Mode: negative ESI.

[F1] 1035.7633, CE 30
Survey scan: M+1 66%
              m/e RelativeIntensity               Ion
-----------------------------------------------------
          279.232                18
          281.248               100       C18H33O2-
Best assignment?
[M-H]- of C60H109O11P; a weak lead is CCCCCC=CCC=CCCCCCCCC(=O)OCC(COP(=O)(O)OCC(CO)OC(=O)CCCCCCCC=CCCCCCCCC)OC(=O)CCCCCCCC=CCCCCCCCC or something close to it. Confidence 0.51. Elutes at 22.0 min.
Ranked candidates for C60H109O11P [M-H]-: CCCCCC=CCC=CCCCCCCCC(=O)OC(COC(=O)CCCCCCCC=CCCCCCCCC)COP(=O)(O)OCC(CO)OC(=O)CCCCCCCC=CCCCCCCCC, p=22% | CCCCCC=CCC=CCCCCCCCC(=O)OCC(COP(=O)(O)OCC(CO)OC(=O)CCCCCCCC=CCCCCCCCC)OC(=O)CCCCCCCC=CCCCCCCCC, p=11% | CCCC=CCC=CCCCCCCCC(=O)OC(CO)COP(=O)(O)OCC(COC(=O)CCCCCCCC=CCCCCCCCC)OC(=O)CCCCCCCCCC=CCCCCCCCC, p=4% | CCCCC=CCCCCCCCC(=O)OC(CO)COP(=O)(O)OCC(COC(=O)CCCCCCCC=CCCCCCCCC)OC(=O)CCCCCCCCCCCC=CCC=CCCCCC, p=3% | other, p=60%

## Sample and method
Mass spectrometer: Thermo Q Exactive Orbitrap
Study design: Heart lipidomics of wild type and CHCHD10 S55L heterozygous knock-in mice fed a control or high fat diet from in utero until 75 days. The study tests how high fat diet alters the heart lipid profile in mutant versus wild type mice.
Run type: pooled QC
Method: negative mode
Sample: genotype: CHCHD10 S55L Het; treatment: Control Diet; chromatography: Reversed phase; Imtakt Cadenza CD-C18 (150 x 2.1mm, 3um)
Dataset: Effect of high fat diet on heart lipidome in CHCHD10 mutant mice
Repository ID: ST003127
